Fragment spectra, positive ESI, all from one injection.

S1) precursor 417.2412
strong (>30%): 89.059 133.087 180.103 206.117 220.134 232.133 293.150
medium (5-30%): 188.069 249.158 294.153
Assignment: Low-mass fragments fit 89.059 C4H9O2+. Observed at 226 s.

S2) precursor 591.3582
strong (>30%): 89.060 [C4H9O2+] 133.085 [C6H13O3+]
medium (5-30%): 87.043 [C4H7O2+] 120.078 136.075 177.112 [C8H17O4+] 215.138
weak (<5%): 134.090 185.166 221.135
Assignment: Tentatively HO-PEG13-OH, OCCOCCOCCOCCOCCOCCOCCOCCOCCOCCOCCOCCOCCO or a related isomer (C26H54O14, [M+H]+). Another ion of the same compound would help confirm this. Confidence 0.54. Observed at 206 s.

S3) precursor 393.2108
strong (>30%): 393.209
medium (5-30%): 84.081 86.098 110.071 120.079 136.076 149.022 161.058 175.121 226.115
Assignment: Low-mass fragments fit 136.076 C8H10NO+, 84.081 C5H10N+. Observed at 175 s.

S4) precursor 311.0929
strong (>30%): 221.097 223.076 [C15H11O2+ (loss of C3H4O3)] 231.082 249.092 [C17H13O2+ (loss of CH2O3)] 251.071 [C16H11O3+ (loss of C2H4O2)]
medium (5-30%): 147.043 [C9H7O2+] 219.082 225.092 235.076 [C16H11O2+ (loss of C2H4O3)] 237.092
Assignment: Best ion formula, uncertain: C18H15O5+. This scan alone may not settle the call. Confidence 0.88. Observed at 217 s.

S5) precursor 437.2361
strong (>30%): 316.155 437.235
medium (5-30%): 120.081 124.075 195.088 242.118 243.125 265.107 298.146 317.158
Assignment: Low-mass fragments fit 120.081 C8H10N+. Observed at 184 s.

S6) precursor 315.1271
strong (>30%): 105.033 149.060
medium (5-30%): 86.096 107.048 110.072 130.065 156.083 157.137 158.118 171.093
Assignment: Low-mass fragments fit 130.065 C9H8N+, 86.096 C5H12N+. Observed at 177 s.

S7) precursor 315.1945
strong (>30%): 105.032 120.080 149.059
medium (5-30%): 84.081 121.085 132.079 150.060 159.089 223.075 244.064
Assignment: Low-mass fragments fit 120.080 C8H10N+, 84.081 C5H10N+. Observed at 193 s.

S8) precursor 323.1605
strong (>30%): 124.076 [C7H10NO+] 136.075 [C8H10NO+] 164.071 [C9H10NO2+]
medium (5-30%): 165.075 182.081 [C9H12NO3+]
weak (<5%): 96.081 [C6H10N+]
Assignment: Best ion formula, uncertain: C16H23N2O5+. Confidence 0.51. Observed at 193 s.

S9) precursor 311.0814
strong (>30%): 108.044 [C6H6NO+] 156.011 [C6H6NO2S+ from *S(=O)(=O)c1ccc(N)cc1] 156.077 [C6H10N3O2+ from *Nc1cc(OC)nc(OC)n1]
medium (5-30%): 92.049 [C6H6N+ from *c1ccc(N)cc1] 154.061 [C6H8N3O2+ from *Nc1cc(OC)nc(OC)n1] 155.068 157.079 173.059 245.104 311.082 [precursor]
Assignment: [M+H]+ of C12H14N4O4S, probably Sulfadimethoxine, COc1cc(NS(=O)(=O)c2ccc(N)cc2)nc(OC)n1. Likely class: Benzene and substituted derivatives. Confidence 0.79. Observed at 235 s.
Chance of each structure for C12H14N4O4S [M+H]+: 79% Sulfadimethoxine, COc1cc(NS(=O)(=O)c2ccc(N)cc2)nc(OC)n1 | 9% sulphamoprine, COc1cc(OC)nc(NS(=O)(=O)c2ccc(N)cc2)n1 | 5% Sulfadoxine, COc1ncnc(NS(=O)(=O)c2ccc(N)cc2)c1OC | 7% other

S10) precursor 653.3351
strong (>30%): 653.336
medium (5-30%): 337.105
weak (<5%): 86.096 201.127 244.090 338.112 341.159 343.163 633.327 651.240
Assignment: Neutral losses: HF to 633.327. Low-mass fragments fit 86.096 C5H12N+. Observed at 205 s.

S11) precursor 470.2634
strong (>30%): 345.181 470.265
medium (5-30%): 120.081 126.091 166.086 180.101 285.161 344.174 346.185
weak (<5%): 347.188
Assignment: Low-mass fragments fit 126.091 C7H12NO+, 120.081 C8H10N+. Observed at 238 s.

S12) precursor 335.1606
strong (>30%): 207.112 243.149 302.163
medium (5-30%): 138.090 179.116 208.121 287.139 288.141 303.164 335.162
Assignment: Not annotated. Observed at 240 s.

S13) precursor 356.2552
strong (>30%): 98.096 [C6H12N+] 183.186 [C11H23N2+]
medium (5-30%): 86.096 [C5H12N+] 99.099 100.111 [C6H14N+] 130.087 [C6H12NO2+] 155.118 [C8H15N2O+] 184.190 211.181 [C12H23N2O+]
weak (<5%): 243.173 [C17H23O+]
Assignment: Best ion formula, uncertain: C18H34N3O4+. Confidence 0.70. Observed at 217 s.

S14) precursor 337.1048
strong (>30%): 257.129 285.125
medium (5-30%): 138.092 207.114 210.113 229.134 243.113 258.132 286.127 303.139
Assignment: Best ion formula, uncertain: C18H18NaO5+. Another ion of the same compound would help confirm this. Observed at 234 s.

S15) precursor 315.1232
strong (>30%): 105.033 [C7H5O+] 108.044 149.059 [C9H9O2+] 156.077
medium (5-30%): 133.064 [C9H9O+] 150.063 154.056 157.078 158.007 313.076
Assignment: Ion C18H19O5+, likely [M+H]+ of C18H18O5; structure open. Confidence 0.86. Observed at 233 s.

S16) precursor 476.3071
strong (>30%): 89.060 [C4H9O2+ from *CCOCCO] 110.070 133.086 [C6H13O3+ from *CCOCCOCCO] 459.284
medium (5-30%): 120.080 136.076 155.121 177.111 [C8H17O4+ from *CCOCCOCCOCCO] 183.115 269.164
Assignment: [M+NH4]+ of C20H42O11, probably decaethylene glycol, OCCOCCOCCOCCOCCOCCOCCOCCOCCOCCO. Confidence 0.85. Observed at 190 s.
Chance of each structure for C20H42O11 [M+NH4]+: 85% decaethylene glycol, OCCOCCOCCOCCOCCOCCOCCOCCOCCOCCO | 15% other

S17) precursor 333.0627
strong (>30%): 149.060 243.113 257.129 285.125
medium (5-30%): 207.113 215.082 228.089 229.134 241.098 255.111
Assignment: The ion is C12H14N4NaO4S+. Another ion of the same compound would help confirm this. Much of the strong signal is not assigned to this ion. Observed at 236 s.

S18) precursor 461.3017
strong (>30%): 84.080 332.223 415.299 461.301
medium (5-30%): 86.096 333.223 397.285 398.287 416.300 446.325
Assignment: Neutral losses: CH2O2 + H2O to 397.285. Low-mass fragments fit 86.096 C5H12N+, 84.080 C5H10N+. Observed at 202 s.

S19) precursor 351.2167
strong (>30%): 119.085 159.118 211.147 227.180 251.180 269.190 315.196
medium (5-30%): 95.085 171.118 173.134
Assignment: Low-mass fragments fit 119.085 C9H11+, 95.085 C7H11+. Observed at 191 s.

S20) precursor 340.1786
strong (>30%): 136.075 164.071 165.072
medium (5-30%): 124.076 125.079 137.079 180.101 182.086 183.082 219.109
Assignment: Low-mass fragments fit 124.076 C7H10NO+. Observed at 211 s.

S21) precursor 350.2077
strong (>30%): 120.080 [C8H10N+]
medium (5-30%): 84.079 86.095 124.075 [C7H10NO+] 132.101 159.089 188.070 [C11H10NO2+] 191.119 192.107 194.132
Assignment: Tentatively Ala-Leu-Phe, CC(C)CC(NC(=O)C(C)N)C(=O)NC(Cc1ccccc1)C(=O)O or a related isomer (C18H27N3O4, [M+H]+). Likely class: Polypeptides. This scan alone may not settle the call. Confidence 0.52. Observed at 200 s.
Chance of each structure for C18H27N3O4 [M+H]+: 36% Ala-Leu-Phe, CC(C)CC(NC(=O)C(C)N)C(=O)NC(Cc1ccccc1)C(=O)O | 4% Ala-Ile-Phe, CCC(C)C(NC(=O)C(C)N)C(=O)NC(Cc1ccccc1)C(=O)O | 3% Ala-Phe-Leu, CC(C)CC(NC(=O)C(Cc1ccccc1)NC(=O)C(C)N)C(=O)O | 57% other

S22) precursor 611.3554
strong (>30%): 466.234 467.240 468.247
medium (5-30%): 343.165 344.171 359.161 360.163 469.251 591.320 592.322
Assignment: No annotation. Observed at 234 s.

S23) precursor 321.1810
strong (>30%): 108.080 [C7H10N+] 126.091 [C7H12NO+] 136.075 [C8H10NO+] 150.091 [C9H12NO+] 168.101 [C9H14NO2+] 178.086 [C10H12NO2+]
medium (5-30%): 83.086 [C6H11+] 148.076 [C9H10NO+] 151.094 196.097 [C10H14NO3+]
Assignment: Ion C17H25N2O4+, likely [M+H]+ of C17H24N2O4; structure open. This scan alone may not settle the call. Confidence 0.81. Observed at 238 s.

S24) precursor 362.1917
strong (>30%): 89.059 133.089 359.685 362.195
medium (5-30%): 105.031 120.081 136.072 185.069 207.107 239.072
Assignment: Low-mass fragments fit 120.081 C8H10N+, 89.059 C4H9O2+. Observed at 214 s.

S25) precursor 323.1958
strong (>30%): 108.080 [C7H10N+] 168.103 180.102 [C10H14NO2+]
medium (5-30%): 120.080 [C8H10N+] 124.074 138.091 [C8H12NO+] 156.101 [C8H14NO2+] 166.086 [C9H12NO2+] 181.105 245.164 [C15H21N2O+ (loss of C2H6O3)]
Assignment: Best ion formula, uncertain: C17H27N2O4+. Confidence 0.64. Observed at 225 s.

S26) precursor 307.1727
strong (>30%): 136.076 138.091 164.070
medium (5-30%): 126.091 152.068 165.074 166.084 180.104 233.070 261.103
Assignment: Low-mass fragments fit 138.091 C8H12NO+, 136.076 C8H10NO+. Observed at 207 s.

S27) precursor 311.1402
strong (>30%): 107.049 [C7H7O+] 130.065 [C9H8N+] 146.060 [C9H8NO+] 188.070 [C11H10NO2+] 234.090 [C16H12NO+ (loss of C2H7NO2)]
medium (5-30%): 96.043 [C5H6NO+] 144.080 [C10H10N+] 158.061 206.095 [C15H12N+] 235.099 [C16H13NO+•]
Assignment: Tentatively O=C(O)C(Cc1c[nH]c2ccccc12)NCc1ccc(O)cc1 or a related isomer (C18H18N2O3, [M+H]+). Confidence 0.51. Observed at 181 s.
Chance of each structure for C18H18N2O3 [M+H]+: 28% O=C(O)C(Cc1c[nH]c2ccccc12)NCc1ccc(O)cc1 | 4% O=C(O)C(Cc1c[nH]c2ccccc12)NCc1ccccc1O | 68% other

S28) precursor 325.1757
strong (>30%): 136.075 [C8H10NO+] 164.071 [C9H10NO2+]
medium (5-30%): 124.075 [C7H10NO+] 165.073 182.081 [C9H12NO3+]
weak (<5%): 96.079 126.090
Assignment: Best ion formula, uncertain: C16H25N2O5+. The call may need more than this one scan. Confidence 0.72. Observed at 192 s.

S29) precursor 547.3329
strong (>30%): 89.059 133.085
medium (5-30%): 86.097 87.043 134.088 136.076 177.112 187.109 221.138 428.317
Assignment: Low-mass fragments fit 136.076 C8H10NO+, 89.059 C4H9O2+, 87.043 C4H7O2+. Observed at 201 s.

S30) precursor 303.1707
strong (>30%): 124.075 [C7H10NO+] 180.102 [C10H14NO2+]
medium (5-30%): 120.084 121.088 [C8H11N+•] 138.091 [C8H12NO+] 181.105
weak (<5%): 108.078 134.095 136.110 158.063
Assignment: Best ion formula, uncertain: C17H23N2O3+. Confidence 0.53. Observed at 231 s.

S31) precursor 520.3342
strong (>30%): 89.059 [C4H9O2+ from *CCOCCO] 133.086 [C6H13O3+ from *CCOCCOCCO] 177.113
medium (5-30%): 134.088 136.075 215.139 221.141 503.307 [C22H47O12+ (loss of NH3)] 504.308
weak (<5%): 120.080
Assignment: [M+NH4]+ of C22H46O12, probably undecaethylene glycol, OCCOCCOCCOCCOCCOCCOCCOCCOCCOCCOCCO. Confidence 0.82. Observed at 195 s.
Chance of each structure for C22H46O12 [M+NH4]+: 82% undecaethylene glycol, OCCOCCOCCOCCOCCOCCOCCOCCOCCOCCOCCO | 18% other

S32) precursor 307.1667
strong (>30%): 136.075 [C8H10NO+] 138.091 [C8H12NO+] 164.070 [C9H10NO2+]
medium (5-30%): 124.075 [C7H10NO+] 126.091 [C7H12NO+] 137.077 152.071 [C8H10NO2+] 165.075 233.068 [C12H11NO4+•] 261.099
Assignment: The ion is C16H23N2O4+. This scan alone may not settle the call. Confidence 0.90. Observed at 207 s.

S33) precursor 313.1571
strong (>30%): 105.033 [C7H5O+] 120.080 [C8H10N+] 149.059 [C9H9O2+]
medium (5-30%): 105.069 [C8H9+] 110.057 117.072 121.084 136.075 [C8H10NO+] 251.069 313.157 [precursor]
Assignment: Best ion formula, uncertain: C18H21N2O3+. Confidence 0.61. Observed at 195 s.

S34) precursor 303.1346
strong (>30%): 180.102 [C10H14NO2+] 257.129 [C15H17N2O2+ (loss of CH2O2)]
medium (5-30%): 120.080 [C8H10N+] 121.087 [C5H13O3+] 124.075 [C7H10NO+] 181.104 215.079 228.088 [C13H12N2O2+•] 229.138 285.126
Assignment: The ion is C16H19N2O4+. This scan alone may not settle the call. Confidence 0.97. Observed at 235 s.

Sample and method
Sample origin: Homo sapiens
MS platform: maXis
Preparation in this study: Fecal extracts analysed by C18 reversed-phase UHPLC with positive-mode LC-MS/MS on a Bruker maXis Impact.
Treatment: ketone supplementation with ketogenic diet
Material: feces
Method: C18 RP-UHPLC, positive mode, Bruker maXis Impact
Time: post supplementation
Project: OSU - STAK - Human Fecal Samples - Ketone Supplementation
Keywords: fecal, ketone, human
Accession: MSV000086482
